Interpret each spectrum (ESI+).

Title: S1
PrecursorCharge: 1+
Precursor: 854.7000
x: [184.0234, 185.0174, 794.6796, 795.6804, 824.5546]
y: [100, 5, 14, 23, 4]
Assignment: Tentative composition C50H97NO7P+. A better scan would help confirm this. RT = 1441 s

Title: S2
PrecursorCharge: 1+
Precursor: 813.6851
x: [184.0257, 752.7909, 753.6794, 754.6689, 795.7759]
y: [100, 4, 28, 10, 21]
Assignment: Tentative composition C47H94N2O6P+. A better scan would help confirm this. RT = 1414 s

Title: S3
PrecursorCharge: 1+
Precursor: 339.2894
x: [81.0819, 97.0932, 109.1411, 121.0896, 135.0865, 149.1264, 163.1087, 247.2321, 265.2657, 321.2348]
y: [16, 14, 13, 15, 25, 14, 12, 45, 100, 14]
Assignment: The ion is C21H39O3+. A better scan would help confirm this. RT = 1410 s

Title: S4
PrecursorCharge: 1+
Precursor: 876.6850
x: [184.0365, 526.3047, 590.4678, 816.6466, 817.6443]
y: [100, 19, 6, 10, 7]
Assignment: Probably PC O-44:6, C52H94NO7P, as [M+H]+. A better scan would help confirm this. RT = 1422 s

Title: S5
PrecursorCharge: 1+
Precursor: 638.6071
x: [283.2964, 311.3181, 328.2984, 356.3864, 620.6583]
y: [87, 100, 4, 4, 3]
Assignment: A weak lead: Cer 40:1;O3, C40H79NO4, [M+H]+. A better scan would help confirm this. RT = 1423 s

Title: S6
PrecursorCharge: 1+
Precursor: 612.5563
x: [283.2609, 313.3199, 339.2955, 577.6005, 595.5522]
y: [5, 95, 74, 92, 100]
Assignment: The ion is C37H74NO5+. A better scan would help confirm this. RT = 1399 s

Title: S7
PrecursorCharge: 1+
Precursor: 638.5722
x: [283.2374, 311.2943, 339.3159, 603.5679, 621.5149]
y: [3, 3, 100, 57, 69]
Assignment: Tentative composition C39H76NO5+. A better scan would help confirm this. Some main peaks are unassigned, so the spectrum may be mixed. RT = 1402 s

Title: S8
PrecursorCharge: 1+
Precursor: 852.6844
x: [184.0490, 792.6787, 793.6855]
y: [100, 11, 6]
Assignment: Tentative composition C50H95NO7P+. Likely class: Glycerophospholipids. A better scan would help confirm this. RT = 1436 s

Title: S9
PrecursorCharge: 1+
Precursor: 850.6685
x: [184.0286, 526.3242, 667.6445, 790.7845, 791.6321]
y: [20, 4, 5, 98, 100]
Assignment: Tentative composition C50H93NO7P+. A better scan would help confirm this. RT = 1431 s

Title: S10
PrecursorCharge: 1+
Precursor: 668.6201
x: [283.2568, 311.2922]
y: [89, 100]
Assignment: The ion is C41H82NO5+. A better scan would help confirm this. RT = 1417 s

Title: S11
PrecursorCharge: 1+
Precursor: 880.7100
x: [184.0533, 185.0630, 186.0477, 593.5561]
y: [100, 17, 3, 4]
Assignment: A weak lead: PC O-44:5, C52H96NO7P, [M+H]+. What was isolated is the M+2 isotope of that ion. RT = 1433 s

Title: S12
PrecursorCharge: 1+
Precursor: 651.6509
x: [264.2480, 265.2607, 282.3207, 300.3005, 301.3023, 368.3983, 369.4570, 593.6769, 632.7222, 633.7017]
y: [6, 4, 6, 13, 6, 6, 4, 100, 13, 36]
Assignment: Likely inorganic or metal-containing ion. A better scan would help confirm this. RT = 1437 s

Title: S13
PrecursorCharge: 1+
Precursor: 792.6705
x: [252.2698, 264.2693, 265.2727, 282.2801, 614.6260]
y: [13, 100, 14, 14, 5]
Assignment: Probably HexCer 42:2;O2, C48H91NO8, as [M+H-H2O]+. RT = 1407 s

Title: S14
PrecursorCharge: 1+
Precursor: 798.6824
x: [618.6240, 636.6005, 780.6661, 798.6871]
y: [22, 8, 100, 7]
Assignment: The ion is C47H92NO8+. RT = 1441 s

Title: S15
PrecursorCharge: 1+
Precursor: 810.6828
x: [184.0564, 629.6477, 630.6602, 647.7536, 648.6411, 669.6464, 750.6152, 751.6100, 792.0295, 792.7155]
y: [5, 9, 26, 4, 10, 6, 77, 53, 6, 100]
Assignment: Tentative composition C48H92NO8+. A better scan would help confirm this. Some main peaks are unassigned, so the spectrum may be mixed. RT = 1409 s

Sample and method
Source: Homo sapiens
MS platform: LTQ Velos ETD
Method: LC-MS/MS lipidomics, positive mode
Material: blood plasma
Project: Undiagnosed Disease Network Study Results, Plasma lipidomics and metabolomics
